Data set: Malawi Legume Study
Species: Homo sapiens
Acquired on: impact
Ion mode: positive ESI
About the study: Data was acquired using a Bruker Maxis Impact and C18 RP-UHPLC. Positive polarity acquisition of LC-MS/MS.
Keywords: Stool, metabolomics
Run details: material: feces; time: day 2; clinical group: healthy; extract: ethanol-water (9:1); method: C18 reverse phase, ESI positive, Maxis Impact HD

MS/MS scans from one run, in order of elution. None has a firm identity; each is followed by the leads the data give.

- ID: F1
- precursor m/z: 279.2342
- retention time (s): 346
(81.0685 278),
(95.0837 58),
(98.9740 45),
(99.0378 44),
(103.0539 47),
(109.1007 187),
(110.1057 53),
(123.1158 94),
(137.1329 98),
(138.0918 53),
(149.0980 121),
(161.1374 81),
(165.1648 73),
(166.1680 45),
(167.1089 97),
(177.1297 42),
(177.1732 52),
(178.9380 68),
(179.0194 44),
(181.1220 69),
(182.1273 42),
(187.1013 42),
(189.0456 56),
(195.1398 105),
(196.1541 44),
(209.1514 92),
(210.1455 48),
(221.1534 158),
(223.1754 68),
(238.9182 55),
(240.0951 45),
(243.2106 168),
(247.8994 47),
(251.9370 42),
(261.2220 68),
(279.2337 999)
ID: Tentative composition C18H31O2+.

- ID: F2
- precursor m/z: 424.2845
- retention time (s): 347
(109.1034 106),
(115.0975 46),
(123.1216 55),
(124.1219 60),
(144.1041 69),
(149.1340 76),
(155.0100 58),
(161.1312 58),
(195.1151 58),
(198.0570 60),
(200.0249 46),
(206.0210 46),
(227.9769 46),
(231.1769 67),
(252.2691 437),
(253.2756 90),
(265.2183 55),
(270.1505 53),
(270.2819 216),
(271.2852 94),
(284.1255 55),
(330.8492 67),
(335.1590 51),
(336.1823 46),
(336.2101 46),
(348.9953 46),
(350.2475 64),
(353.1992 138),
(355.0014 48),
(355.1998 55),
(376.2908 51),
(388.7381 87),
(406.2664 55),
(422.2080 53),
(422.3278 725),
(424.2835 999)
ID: Tentative composition C20H43NO6P+. A better scan would help confirm this.

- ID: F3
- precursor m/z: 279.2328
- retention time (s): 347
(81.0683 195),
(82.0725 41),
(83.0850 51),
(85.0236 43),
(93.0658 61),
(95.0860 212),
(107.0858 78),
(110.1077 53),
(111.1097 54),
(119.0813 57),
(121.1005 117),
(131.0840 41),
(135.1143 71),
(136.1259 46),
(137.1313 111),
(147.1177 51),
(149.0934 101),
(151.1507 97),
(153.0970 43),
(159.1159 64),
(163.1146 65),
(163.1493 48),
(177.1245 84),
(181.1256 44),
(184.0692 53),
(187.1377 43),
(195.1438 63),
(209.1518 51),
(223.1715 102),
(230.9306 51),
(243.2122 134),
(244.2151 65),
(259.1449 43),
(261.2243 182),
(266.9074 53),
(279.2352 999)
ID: Losses from the precursor: 2 H2O to 243.2122. By mass alone: 163.1493 C12H19+, 107.0858 C8H11+, 95.0860 C7H11+, 83.0850 C6H11+. Formula: undetermined. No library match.

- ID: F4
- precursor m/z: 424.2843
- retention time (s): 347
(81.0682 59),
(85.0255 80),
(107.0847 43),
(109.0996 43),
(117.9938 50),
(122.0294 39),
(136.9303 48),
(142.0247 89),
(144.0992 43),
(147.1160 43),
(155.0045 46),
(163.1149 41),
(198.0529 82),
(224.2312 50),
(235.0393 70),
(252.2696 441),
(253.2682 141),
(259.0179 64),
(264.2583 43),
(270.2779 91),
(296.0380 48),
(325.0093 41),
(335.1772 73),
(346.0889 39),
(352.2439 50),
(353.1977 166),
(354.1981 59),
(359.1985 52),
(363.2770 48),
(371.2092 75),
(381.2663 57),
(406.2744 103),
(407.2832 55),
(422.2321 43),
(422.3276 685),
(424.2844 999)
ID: Tentative composition C20H43NO6P+. A better scan would help confirm this.

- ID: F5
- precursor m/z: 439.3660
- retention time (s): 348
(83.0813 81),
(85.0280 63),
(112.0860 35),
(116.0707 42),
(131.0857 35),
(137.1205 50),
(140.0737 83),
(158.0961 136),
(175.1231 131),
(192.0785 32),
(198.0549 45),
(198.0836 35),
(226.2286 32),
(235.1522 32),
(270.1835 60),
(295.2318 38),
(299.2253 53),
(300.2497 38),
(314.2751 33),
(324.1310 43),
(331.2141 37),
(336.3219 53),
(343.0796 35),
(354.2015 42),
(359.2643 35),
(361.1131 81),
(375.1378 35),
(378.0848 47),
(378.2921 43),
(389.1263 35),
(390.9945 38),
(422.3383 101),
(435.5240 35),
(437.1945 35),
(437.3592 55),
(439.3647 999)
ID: Losses from the precursor: NH3 to 422.3383. Candidate ion formulas, none certain: C24H47N4O3+, score 0.60. Top candidate: [M+H]+ of C24H46N4O3. Under C24H47N4O3+: fragment formulas: 422.3383 C24H44N3O3+, 226.2286 C13H28N3+, 175.1231 C11H15N2+, 158.0961 C11H12N+, 131.0857 C10H11+, 116.0707 C5H10NO2+, 112.0860 C5H10N3+, 85.0280 C4H5O2+. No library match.

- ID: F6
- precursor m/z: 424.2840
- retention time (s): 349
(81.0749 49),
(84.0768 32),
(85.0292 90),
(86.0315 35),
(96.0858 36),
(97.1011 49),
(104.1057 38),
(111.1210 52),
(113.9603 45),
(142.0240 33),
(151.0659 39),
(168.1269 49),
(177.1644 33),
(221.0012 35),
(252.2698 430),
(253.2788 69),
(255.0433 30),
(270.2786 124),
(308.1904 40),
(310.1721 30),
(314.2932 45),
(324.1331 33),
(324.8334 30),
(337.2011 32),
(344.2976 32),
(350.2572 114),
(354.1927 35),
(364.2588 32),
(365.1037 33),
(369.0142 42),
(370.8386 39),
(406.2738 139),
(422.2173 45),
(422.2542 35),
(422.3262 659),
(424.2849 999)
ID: Tentative composition C20H43NO6P+. A better scan would help confirm this. Estimated probability 0.81.
Peak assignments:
  85.0292 = C4H5O2+
  97.1011 = C7H13+
  104.1057 = C5H14NO+
  177.1644 = C13H21+
  252.2698 = C17H34N+
  270.2786 = C17H36NO+
  364.2588 = C18H39NO4P+ loss of C2H4O2
  406.2738 = C20H41NO5P+ loss of H2O
  424.2849 = precursor

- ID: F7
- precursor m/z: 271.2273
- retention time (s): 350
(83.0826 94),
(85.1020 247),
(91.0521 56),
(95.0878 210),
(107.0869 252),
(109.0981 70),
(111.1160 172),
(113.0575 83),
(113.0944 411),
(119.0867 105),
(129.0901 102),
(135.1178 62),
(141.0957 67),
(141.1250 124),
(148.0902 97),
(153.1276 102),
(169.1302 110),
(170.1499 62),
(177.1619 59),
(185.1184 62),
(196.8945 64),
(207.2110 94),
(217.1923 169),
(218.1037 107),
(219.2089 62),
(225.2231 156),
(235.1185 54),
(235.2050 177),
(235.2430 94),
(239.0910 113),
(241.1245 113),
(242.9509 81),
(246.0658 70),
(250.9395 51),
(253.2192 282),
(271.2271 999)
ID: Tentative composition C16H31O3+.

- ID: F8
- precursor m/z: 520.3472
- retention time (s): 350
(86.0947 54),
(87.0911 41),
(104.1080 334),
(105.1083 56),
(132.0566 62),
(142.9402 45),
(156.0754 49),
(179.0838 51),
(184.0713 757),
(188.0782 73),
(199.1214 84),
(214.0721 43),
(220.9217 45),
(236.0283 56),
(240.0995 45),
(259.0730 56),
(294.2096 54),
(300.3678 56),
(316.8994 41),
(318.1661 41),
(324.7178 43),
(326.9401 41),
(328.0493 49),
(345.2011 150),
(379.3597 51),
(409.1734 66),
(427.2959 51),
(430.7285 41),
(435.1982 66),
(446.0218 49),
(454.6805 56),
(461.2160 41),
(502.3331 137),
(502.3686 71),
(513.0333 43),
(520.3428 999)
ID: Losses from the precursor: H2O to 502.3331. By mass alone: 104.1080 C5H14NO+, 87.0911 C4H11N2+, 86.0947 C5H12N+. Possible markers: 104.1080 (choline). Formula: undetermined. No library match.

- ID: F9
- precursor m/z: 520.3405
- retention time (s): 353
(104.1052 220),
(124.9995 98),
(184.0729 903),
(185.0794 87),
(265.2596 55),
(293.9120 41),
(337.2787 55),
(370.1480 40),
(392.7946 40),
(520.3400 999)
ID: A weak lead: LPC 18:2, C26H50NO7P, [M+H]+. A better scan would help confirm this. Estimated probability 0.52.
Peak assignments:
  124.9995 = C2H6O4P+
  184.0729 = C5H15NO4P+
  185.0794 = C9H13O4+
  520.3400 = precursor

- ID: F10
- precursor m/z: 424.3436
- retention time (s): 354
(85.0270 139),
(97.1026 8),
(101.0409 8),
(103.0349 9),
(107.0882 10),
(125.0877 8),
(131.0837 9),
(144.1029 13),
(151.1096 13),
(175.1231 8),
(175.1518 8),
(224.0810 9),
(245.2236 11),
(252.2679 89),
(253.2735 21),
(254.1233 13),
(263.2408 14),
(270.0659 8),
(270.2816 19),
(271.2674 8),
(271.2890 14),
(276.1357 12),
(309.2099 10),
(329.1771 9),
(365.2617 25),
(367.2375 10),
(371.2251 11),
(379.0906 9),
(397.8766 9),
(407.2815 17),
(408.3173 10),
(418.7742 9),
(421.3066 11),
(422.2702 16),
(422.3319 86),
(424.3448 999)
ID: Tentative composition C25H46NO4+. Class: Fatty Acyls. Estimated probability 0.75.
Peak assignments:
  85.0270 = C4H5O2+
  144.1029 = C7H14NO2+
  245.2236 = C18H29+
  252.2679 = C17H34N+
  424.3448 = precursor

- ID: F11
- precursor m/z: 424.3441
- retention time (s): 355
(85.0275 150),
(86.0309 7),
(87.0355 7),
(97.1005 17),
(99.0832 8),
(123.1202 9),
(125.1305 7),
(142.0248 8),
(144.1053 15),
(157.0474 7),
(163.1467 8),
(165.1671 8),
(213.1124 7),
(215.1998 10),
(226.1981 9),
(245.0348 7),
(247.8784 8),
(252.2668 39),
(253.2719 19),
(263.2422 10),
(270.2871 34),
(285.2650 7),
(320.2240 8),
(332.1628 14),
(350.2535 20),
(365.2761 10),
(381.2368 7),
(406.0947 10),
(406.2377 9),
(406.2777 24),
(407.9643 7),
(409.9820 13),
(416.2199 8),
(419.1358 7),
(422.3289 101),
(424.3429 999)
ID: Tentative composition C25H46NO4+.

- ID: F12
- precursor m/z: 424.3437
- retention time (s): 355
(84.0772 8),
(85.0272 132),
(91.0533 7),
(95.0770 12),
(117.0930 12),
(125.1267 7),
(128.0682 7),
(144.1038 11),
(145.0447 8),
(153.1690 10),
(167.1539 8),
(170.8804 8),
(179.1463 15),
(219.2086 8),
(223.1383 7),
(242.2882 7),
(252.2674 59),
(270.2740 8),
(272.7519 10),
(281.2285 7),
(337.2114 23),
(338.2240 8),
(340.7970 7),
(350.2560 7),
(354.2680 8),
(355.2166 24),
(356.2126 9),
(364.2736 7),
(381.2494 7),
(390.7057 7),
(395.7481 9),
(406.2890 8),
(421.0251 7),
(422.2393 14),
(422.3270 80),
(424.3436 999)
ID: Tentative composition C25H46NO4+. Estimated probability 0.62.
Peak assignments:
  85.0272 = C4H5O2+
  91.0533 = C7H7+
  219.2086 = C16H27+
  252.2674 = C17H34N+
  424.3436 = precursor

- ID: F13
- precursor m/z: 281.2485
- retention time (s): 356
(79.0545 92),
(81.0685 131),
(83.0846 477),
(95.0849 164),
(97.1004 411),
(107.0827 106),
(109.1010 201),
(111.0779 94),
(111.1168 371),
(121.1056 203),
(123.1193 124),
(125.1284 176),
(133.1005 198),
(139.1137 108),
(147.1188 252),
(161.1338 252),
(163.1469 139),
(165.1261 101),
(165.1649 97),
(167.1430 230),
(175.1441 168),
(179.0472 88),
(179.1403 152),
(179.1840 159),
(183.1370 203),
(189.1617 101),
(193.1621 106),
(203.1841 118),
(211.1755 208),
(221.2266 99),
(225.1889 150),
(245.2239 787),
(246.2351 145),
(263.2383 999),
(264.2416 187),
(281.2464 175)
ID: Likely formula C18H32O2 ([M+H]+, ion C18H33O2+). Estimated probability 0.81.
Peak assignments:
  79.0545 = C6H7+
  81.0685 = C6H9+
  83.0846 = C6H11+
  95.0849 = C7H11+
  97.1004 = C7H13+
  109.1010 = C8H13+
  111.1168 = C8H15+
  133.1005 = C10H13+
  163.1469 = C12H19+
  165.1261 = C11H17O+
  165.1649 = C12H21+
  167.1430 = C11H19O+
  183.1370 = C11H19O2+ loss of C7H14
  221.2266 = C16H29+ loss of C2H4O2
  245.2239 = C18H29+ loss of 2 H2O
  263.2383 = C18H31O+ loss of H2O
  281.2464 = precursor

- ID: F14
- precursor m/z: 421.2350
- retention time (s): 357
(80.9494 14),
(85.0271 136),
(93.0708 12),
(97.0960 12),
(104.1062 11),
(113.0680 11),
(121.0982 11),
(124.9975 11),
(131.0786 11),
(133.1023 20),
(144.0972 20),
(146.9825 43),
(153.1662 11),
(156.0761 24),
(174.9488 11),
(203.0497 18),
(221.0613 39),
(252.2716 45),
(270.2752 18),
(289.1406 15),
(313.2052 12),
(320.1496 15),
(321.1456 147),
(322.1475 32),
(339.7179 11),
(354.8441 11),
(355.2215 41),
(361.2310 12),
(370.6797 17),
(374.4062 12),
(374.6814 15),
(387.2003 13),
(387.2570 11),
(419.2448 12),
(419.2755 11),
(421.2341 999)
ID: [M+Na]+ of C18H39O7P; best candidate, uncertain: Tri(butoxyethyl)phosphate, CCCCOCCOP(=O)(OCCOCCCC)OCCOCCCC. Estimated probability 0.58.
Structure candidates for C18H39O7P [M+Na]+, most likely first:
  Tri(butoxyethyl)phosphate, CCCCOCCOP(=O)(OCCOCCCC)OCCOCCCC 0.58
  something else 0.42
Peak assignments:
  93.0708 = C7H9+
  133.1023 = C10H13+
  321.1456 = C12H27NaO6P+
  355.2215 = C16H36O6P+ loss of C2H3NaO
  421.2341 = precursor

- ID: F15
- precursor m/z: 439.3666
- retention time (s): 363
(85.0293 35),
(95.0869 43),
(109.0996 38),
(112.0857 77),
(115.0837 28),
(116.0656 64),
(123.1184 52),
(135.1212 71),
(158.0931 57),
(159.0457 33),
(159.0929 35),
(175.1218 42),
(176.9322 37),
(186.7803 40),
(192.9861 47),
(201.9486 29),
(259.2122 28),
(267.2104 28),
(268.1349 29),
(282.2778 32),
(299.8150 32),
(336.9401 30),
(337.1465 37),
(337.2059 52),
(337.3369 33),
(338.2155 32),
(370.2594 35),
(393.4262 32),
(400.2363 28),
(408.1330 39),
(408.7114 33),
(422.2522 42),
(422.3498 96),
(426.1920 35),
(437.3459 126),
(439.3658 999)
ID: Tentative composition C24H47N4O3+. A better scan would help confirm this.
